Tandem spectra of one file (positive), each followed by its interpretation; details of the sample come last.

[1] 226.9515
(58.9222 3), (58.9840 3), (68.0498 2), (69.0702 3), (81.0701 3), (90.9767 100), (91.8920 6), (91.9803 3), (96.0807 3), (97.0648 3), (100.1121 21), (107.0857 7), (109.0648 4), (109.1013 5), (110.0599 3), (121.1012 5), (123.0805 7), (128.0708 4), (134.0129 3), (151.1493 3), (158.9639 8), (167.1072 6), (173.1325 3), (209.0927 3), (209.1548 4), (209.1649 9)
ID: Reads as salt cluster ion (C3H3O6Na4+). Estimated probability 0.97. Eluted at 164 s.

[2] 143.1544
(55.0548 4), (70.0655 5) = C4H8N+ (loss of C4H11N), (71.0495 7), (72.0811 21) = C4H10N+ (loss of C4H9N), (73.0287 3), (79.0181 9), (84.0445 8), (84.9598 86), (85.0285 5), (85.0762 8) = C4H9N2+ (loss of C4H10), (96.0443 5), (97.0284 6), (98.0601 24), (98.0964 6) = C6H12N+ (loss of C2H7N), (99.0441 15), (100.1121 100) = C6H14N+ (loss of C2H5N), (101.1154 6), (102.0549 4), (102.9703 9), (114.1152 80), (116.9720 4), (120.0236 7), (120.9808 4), (121.9661 5), (125.0234 12), (126.0550 11), (127.0389 5), (143.1543 15) = precursor
ID: Ion C8H19N2+, likely [M+H]+ of C8H18N2; structure open. Estimated probability 0.82. Eluted at 168 s.

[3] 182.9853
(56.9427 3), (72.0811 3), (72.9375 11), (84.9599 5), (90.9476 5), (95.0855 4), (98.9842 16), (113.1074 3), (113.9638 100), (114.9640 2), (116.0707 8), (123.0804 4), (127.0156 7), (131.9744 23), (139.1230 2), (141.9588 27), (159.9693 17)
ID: Reads as inorganic or metal-containing ion. Estimated probability 0.80. Eluted at 171 s.

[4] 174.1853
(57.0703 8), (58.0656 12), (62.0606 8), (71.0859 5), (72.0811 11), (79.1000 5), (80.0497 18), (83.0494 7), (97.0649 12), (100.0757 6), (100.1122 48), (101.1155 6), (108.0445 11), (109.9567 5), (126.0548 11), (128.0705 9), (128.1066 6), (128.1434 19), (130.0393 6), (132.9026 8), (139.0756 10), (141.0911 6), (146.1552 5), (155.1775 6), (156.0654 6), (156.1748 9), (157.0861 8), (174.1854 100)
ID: Ion C10H24NO+, likely [M+H]+ of C10H23NO; structure open. Eluted at 173 s.

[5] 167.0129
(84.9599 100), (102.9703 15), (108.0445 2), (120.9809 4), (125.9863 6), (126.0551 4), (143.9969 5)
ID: Reads as inorganic or metal-containing ion. Estimated probability 0.80. Eluted at 177 s.

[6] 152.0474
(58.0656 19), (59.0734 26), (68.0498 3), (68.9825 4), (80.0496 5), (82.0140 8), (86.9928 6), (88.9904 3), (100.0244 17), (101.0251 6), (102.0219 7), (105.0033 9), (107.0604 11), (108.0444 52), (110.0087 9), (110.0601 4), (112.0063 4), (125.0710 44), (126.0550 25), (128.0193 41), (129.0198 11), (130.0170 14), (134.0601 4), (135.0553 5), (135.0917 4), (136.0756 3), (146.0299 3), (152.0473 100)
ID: Best ion formula, uncertain: C6H11KNO+. This ion alone may not settle the call. Some main peaks are unassigned, so the spectrum may be mixed. Eluted at 177 s.

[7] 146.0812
(55.0548 9) = C4H7+ (loss of C2H5NO3), (58.0657 9) = C3H8N+ (loss of C3H4O3), (59.0746 6), (71.0495 12) = C4H7O+ (loss of C2H5NO2), (72.0448 8) = C3H6NO+ (loss of C3H6O2), (72.0812 12) = C4H10N+ (loss of C2H2O3), (73.0400 7), (74.0969 6) = C4H12N+ (loss of C2O3), (81.0337 22) = C5H5O+ (loss of CH7NO2), (83.0494 17) = C5H7O+ (loss of CH5NO2), (84.0878 6), (84.9599 10), (85.0286 15) = C4H5O2+ (loss of C2H7NO), (86.0602 8) = C4H8NO+ (loss of C2H4O2), (87.0674 6), (99.0441 49) = C5H7O2+ (loss of CH5NO), (100.0758 23) = C5H10NO+ (loss of CH2O2), (100.1121 100), (101.0595 7) = C5H9O2+ (loss of CH3NO), (101.1156 20), (105.9542 7), (118.9677 10), (119.0606 10), (123.9646 19), (127.0390 9), (128.0706 17) = C6H10NO2+ (loss of H2O), (129.0548 8) = C6H9O3+ (loss of NH3), (146.0812 39) = precursor
ID: The ion is C6H12NO3+. Estimated probability 0.99. Eluted at 179 s.
Possible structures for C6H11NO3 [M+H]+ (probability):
- 0.09 5-oxo-norleucine, CC(=O)CCC(N)C(=O)O
- 0.03 6-amino-2-oxohexanoic acid, NCCCCC(=O)C(=O)O
- 0.88 something else

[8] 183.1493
(57.0703 6) = C4H9+ (loss of C6H10N2O), (72.0811 100) = C4H10N+ (loss of C6H9NO), (72.9374 7), (73.0844 4), (84.9599 8), (90.9478 3), (113.1074 2), (113.9638 71), (114.9564 2), (116.0707 7), (117.9798 2), (123.0805 2), (131.9743 14), (141.1387 2), (141.9587 15), (149.0710 4), (156.1385 8) = C9H18NO+ (loss of HCN), (159.9693 9), (167.0815 3)
ID: Ion C10H19N2O+, likely [M+H]+ of C10H18N2O; structure open. Estimated probability 0.84. Eluted at 180 s.

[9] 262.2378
(55.0583 3), (59.0366 3), (71.0858 4) = C5H11+ (loss of C9H21NO3), (73.8856 3), (80.9480 6), (88.0758 14) = C4H10NO+ (loss of C10H22O2), (99.0805 5) = C6H11O+ (loss of C8H21NO2), (102.0914 10) = C5H12NO+ (loss of C9H20O2), (200.2010 59) = C12H26NO+ (loss of C2H6O2), (201.2047 10), (244.2274 4) = C14H30NO2+ (loss of H2O), (254.1047 4), (262.2378 100) = precursor
ID: [M+H]+ of C14H31NO3; best candidate, uncertain: 2-[2-(2-hydroxyethoxy)ethyl-octylamino]ethanol, CCCCCCCCN(CCO)CCOCCO. Class: Organonitrogen compounds. Estimated probability 0.68. Eluted at 180 s.
Possible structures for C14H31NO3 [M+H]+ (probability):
- 0.68 2-[2-(2-hydroxyethoxy)ethyl-octylamino]ethanol, CCCCCCCCN(CCO)CCOCCO
- 0.32 something else

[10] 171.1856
(55.0548 2), (67.0546 3), (72.0447 5), (72.0811 7) = C4H10N+ (loss of C6H13N), (83.0857 2), (84.9598 3), (86.0966 3), (88.9526 6), (89.0710 8), (98.0600 2), (100.1121 100) = C6H14N+ (loss of C4H9N), (101.1155 6), (107.0855 3), (109.1013 6), (111.0439 2), (113.1073 7) = C6H13N2+ (loss of C4H10), (125.0962 2), (126.0550 11), (126.0914 2), (127.0390 5), (128.1433 6) = C8H18N+ (loss of C2H5N), (130.9665 2), (138.0551 2), (142.1465 30), (143.1498 2), (144.0654 2), (153.0659 2), (171.1854 8) = precursor
ID: Ion C10H23N2+, likely [M+H]+ of C10H22N2; structure open. Estimated probability 0.90. Eluted at 182 s.

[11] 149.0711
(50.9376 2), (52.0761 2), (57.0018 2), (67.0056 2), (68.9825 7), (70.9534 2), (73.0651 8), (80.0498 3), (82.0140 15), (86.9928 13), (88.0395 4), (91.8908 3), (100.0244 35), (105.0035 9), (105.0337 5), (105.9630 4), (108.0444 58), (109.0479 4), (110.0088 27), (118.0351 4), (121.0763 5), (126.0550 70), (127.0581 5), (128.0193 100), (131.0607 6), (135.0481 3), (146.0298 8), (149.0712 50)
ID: Best ion formula, uncertain: C8H9N2O+. This scan alone may not settle the call. Some main peaks are unassigned, so the spectrum may be mixed. Eluted at 184 s.

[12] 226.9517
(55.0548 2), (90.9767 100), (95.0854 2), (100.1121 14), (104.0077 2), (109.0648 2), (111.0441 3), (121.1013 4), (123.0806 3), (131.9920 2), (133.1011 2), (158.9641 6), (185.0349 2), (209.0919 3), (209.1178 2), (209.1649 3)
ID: Reads as salt cluster ion (C3H3O6Na4+). Estimated probability 0.97. Eluted at 186 s.

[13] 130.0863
(56.0500 8) = C3H6N+ (loss of C3H6O2), (57.0341 11) = C3H5O+ (loss of C3H7NO), (57.0704 10) = C4H9+ (loss of C2H3NO2), (67.0546 15) = C5H7+ (loss of CH5NO2), (70.0654 9) = C4H8N+ (loss of C2H4O2), (71.0494 8) = C4H7O+ (loss of C2H5NO), (72.0447 8) = C3H6NO+ (loss of C3H6O), (74.0967 23) = C4H12N+ (loss of C2O2), (82.0652 14) = C5H8N+ (loss of CH4O2), (83.0493 23) = C5H7O+ (loss of CH5NO), (84.0446 16) = C4H6NO+ (loss of C2H6O), (84.0809 72) = C5H10N+ (loss of CH2O2), (85.0649 13) = C5H9O+ (loss of CH3NO), (86.0601 11) = C4H8NO+ (loss of C2H4O), (87.0042 16), (88.0758 24) = C4H10NO+ (loss of C2H2O), (88.9528 69), (89.9397 8), (95.0491 20) = C6H7O+ (loss of H2O + NH3), (97.0077 18), (102.0220 8), (102.0914 9) = C5H12NO+ (loss of CO), (106.9631 10), (107.9504 10), (112.0757 33) = C6H10NO+ (loss of H2O), (113.0598 14) = C6H9O2+ (loss of NH3), (113.9637 16), (130.0863 100) = precursor
ID: Ion C6H12NO2+, likely [M+H]+ of C6H11NO2; structure open. Estimated probability 0.81. Eluted at 186 s.

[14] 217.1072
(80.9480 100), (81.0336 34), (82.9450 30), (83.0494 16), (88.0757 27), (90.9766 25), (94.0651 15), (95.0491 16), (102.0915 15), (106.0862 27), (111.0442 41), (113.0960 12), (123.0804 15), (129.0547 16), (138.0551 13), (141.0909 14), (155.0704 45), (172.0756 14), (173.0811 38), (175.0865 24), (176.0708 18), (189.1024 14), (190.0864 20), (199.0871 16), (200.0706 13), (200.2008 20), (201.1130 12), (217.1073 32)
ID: Best ion formula, uncertain: C10H17O5+. This scan alone may not settle the call. Some main peaks are unassigned, so the spectrum may be mixed. Eluted at 187 s.

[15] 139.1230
(56.9653 3), (67.0546 4) = C5H7+ (loss of C3H8N2), (69.0451 3) = C3H5N2+ (loss of C5H10), (70.0655 7) = C4H8N+ (loss of C4H7N), (72.0810 3) = C4H10N+ (loss of C4H5N), (74.0968 32) = C4H12N+ (loss of C4H3N), (81.0337 3), (82.0654 5) = C5H8N+ (loss of C3H7N), (93.0699 3) = C7H9+ (loss of CH6N2), (94.0652 17) = C6H8N+ (loss of C2H7N), (95.0492 3), (95.0855 6) = C7H11+ (loss of CH4N2), (96.0809 4) = C6H10N+ (loss of C2H5N), (97.0649 5), (97.0762 10) = C5H9N2+ (loss of C3H6), (98.0965 7) = C6H12N+ (loss of C2H3N), (108.0445 5), (111.0553 3), (111.0917 6) = C6H11N2+ (loss of C2H4), (111.9684 13), (112.0392 5), (112.0757 6), (113.9638 4), (121.0395 5), (121.0761 9), (122.0600 25), (129.9790 4), (139.1230 100) = precursor
ID: Best ion formula, uncertain: C8H15N2+. Estimated probability 0.85. Eluted at 187 s.

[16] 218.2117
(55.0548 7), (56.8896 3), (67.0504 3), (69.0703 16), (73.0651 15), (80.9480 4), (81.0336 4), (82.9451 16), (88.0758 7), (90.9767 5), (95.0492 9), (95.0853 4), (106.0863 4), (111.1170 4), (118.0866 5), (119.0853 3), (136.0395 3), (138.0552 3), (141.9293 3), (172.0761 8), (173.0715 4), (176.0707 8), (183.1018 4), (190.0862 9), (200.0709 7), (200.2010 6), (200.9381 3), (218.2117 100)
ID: Best ion formula, uncertain: C12H28NO2+. Eluted at 194 s.

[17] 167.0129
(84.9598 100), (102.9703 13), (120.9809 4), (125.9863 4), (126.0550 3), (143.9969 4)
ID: Reads as inorganic or metal-containing ion. Estimated probability 0.80. Eluted at 197 s.

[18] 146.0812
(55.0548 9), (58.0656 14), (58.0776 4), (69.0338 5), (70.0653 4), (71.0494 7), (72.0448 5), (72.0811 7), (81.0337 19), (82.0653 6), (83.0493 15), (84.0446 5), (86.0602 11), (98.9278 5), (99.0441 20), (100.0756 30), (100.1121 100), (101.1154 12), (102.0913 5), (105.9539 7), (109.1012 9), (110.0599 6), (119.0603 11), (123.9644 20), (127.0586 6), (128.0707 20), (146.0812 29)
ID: The ion is C6H12NO3+. Eluted at 200 s.

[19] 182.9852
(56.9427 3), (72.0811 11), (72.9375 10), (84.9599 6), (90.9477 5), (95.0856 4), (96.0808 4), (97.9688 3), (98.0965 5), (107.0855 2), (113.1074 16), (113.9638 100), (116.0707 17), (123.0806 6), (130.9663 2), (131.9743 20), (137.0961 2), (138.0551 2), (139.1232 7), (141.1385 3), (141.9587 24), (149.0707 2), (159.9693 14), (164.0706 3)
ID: Reads as inorganic or metal-containing ion. Estimated probability 0.80. Eluted at 202 s.

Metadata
Acquired on: Q Exactive
Run type: blank
Method: solvent blank
Keywords: Human milk, Breastmilk
